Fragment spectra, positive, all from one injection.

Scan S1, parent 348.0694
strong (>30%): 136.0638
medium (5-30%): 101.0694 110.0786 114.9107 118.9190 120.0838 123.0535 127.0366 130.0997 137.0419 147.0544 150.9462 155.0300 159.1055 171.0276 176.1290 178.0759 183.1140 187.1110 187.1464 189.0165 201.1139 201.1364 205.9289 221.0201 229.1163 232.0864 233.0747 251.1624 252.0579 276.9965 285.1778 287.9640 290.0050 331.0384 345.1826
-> Best ion formula, uncertain: C10H15N5O7P+. RT 78 s.
Chance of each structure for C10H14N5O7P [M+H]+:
- 19% adenosine 5'-monophosphate, Nc1ncnc2c1ncn2C1OC(COP(=O)(O)O)C(O)C1O
- 6% 7-(5-O-phosphono-ribofuranosyl)-7H-purin-2-amine, N=c1nc2ncn(C3OC(COP(=O)(O)O)C(O)C3O)c2c[nH]1
- 4% 2'-Adenylic acid, Nc1ncnc2c1ncn2C1OC(CO)C(O)C1OP(=O)(O)O
- 71% not listed
Fragment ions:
- 147.0544 C8H7N2O+
- 276.9965 C6H6N4O7P+ loss of C4H9N

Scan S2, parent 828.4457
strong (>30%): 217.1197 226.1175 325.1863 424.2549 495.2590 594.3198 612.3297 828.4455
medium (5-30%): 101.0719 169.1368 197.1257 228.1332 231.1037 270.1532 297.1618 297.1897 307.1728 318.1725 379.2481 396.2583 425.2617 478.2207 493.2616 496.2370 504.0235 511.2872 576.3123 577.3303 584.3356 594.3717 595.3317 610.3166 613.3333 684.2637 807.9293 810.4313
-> Neutral losses: H2O to 810.4313. By mass alone: 101.0719 C4H9N2O+. No formula scored well. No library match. RT 180 s.

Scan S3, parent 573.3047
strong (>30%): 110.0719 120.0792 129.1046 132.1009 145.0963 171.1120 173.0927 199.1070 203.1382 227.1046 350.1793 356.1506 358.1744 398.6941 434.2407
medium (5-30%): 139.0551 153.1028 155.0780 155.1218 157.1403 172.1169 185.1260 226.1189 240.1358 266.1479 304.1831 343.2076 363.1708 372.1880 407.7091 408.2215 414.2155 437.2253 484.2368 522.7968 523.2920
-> By mass alone: 153.1028 C8H13N2O+, 145.0963 C6H13N2O2+. No formula scored well. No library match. RT 198 s.

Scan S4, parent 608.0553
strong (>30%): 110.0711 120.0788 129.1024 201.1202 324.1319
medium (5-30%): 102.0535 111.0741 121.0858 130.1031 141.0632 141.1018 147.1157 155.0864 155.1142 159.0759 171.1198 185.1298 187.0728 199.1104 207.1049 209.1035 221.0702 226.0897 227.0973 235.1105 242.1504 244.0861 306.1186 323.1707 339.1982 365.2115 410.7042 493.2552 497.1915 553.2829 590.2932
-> By mass alone: 155.0864 C12H11+, 121.0858 C5H13O3+, 102.0535 C4H8NO2+. No formula scored well. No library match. RT 201 s.

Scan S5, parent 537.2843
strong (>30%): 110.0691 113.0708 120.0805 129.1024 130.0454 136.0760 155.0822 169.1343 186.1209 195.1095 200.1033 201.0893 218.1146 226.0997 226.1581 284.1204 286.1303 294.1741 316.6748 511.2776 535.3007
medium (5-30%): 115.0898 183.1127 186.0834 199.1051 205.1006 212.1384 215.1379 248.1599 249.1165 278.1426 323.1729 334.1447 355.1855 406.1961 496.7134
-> By mass alone: 169.1343 C9H17N2O+, 136.0760 C8H10NO+, 113.0708 C5H9N2O+. Possible markers: 136.0760 (tyrosine immonium). No formula scored well. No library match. RT 205 s.

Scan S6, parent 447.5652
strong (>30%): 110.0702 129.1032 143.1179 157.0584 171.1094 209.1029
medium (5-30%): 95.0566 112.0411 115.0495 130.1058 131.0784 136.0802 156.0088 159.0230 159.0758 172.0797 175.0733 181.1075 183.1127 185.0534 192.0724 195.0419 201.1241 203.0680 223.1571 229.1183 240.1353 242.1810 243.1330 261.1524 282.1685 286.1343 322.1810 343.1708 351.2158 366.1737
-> No formula scored well. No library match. RT 213 s.

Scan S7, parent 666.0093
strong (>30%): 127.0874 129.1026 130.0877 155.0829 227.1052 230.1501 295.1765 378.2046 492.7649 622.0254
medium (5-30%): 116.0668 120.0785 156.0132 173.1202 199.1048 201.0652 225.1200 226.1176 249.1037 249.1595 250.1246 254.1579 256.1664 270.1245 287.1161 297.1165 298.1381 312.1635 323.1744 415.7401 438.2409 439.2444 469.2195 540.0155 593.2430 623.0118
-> By mass alone: 127.0874 C6H11N2O+. No formula scored well. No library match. RT 213 s.

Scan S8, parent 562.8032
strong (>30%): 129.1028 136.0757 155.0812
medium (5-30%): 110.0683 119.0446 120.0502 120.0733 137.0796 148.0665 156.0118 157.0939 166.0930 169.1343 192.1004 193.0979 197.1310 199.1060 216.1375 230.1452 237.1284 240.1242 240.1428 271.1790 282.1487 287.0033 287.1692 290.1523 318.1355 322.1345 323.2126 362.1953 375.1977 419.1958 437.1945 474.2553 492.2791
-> By mass alone: 169.1343 C9H17N2O+. No formula scored well. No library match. RT 214 s.

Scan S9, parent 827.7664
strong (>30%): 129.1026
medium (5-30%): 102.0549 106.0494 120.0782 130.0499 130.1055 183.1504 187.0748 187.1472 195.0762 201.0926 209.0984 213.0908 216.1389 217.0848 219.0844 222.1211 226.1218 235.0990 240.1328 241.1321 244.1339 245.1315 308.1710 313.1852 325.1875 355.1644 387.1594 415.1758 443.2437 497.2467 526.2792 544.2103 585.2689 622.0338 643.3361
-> By mass alone: 130.0499 C5H8NO3+, 106.0494 C3H8NO3+, 102.0549 C4H8NO2+. No formula scored well. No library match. RT 221 s.

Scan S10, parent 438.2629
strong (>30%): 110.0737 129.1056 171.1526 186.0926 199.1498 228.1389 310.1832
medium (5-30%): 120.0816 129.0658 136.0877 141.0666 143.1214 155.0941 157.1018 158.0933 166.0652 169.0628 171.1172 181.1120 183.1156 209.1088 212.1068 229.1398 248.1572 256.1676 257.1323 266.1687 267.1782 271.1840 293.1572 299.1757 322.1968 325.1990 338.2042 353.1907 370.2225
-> By mass alone: 171.1172 C13H15+, 157.1018 C12H13+. No formula scored well. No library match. RT 222 s.

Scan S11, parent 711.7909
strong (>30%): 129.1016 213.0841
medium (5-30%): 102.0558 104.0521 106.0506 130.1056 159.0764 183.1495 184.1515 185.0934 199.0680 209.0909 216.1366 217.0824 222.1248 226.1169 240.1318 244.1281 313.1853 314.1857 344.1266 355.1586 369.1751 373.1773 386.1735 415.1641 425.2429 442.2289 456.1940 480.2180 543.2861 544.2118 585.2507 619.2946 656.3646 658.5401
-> By mass alone: 102.0558 C4H8NO2+. No formula scored well. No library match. RT 224 s.

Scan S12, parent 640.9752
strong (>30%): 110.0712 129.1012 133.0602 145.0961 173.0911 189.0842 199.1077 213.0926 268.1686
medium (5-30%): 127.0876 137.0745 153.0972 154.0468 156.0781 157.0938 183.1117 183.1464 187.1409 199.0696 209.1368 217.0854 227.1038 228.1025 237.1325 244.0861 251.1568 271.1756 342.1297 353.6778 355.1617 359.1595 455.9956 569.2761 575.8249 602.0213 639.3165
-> By mass alone: 145.0961 C6H13N2O2+, 127.0876 C6H11N2O+. No formula scored well. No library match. RT 225 s.

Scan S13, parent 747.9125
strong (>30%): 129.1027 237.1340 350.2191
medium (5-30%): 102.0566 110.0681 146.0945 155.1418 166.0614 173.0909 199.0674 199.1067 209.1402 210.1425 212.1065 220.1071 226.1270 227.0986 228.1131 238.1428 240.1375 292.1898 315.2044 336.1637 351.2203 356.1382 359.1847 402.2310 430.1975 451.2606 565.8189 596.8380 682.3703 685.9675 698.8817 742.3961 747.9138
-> No formula scored well. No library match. RT 227 s.

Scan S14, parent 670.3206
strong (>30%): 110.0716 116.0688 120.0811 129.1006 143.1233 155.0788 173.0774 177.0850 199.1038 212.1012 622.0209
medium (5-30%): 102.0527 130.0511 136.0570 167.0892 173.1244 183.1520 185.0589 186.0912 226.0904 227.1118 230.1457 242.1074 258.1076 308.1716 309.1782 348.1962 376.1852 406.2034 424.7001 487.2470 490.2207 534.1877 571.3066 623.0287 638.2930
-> Neutral losses: CH4O to 638.2930. No formula scored well. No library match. RT 227 s.

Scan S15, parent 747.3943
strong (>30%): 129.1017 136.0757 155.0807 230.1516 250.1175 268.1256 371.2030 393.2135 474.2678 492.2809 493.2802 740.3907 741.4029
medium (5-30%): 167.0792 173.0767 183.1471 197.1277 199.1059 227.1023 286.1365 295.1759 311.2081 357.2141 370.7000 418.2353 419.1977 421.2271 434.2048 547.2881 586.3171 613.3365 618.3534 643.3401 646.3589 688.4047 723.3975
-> Neutral losses: C5H7NO3 to 618.3534. No formula scored well. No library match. RT 235 s.

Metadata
Species: Homo sapiens
Mass spectrometer: maXis
Material: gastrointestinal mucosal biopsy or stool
Method: aqueous extract, maXis
Title: Human dataset
Repository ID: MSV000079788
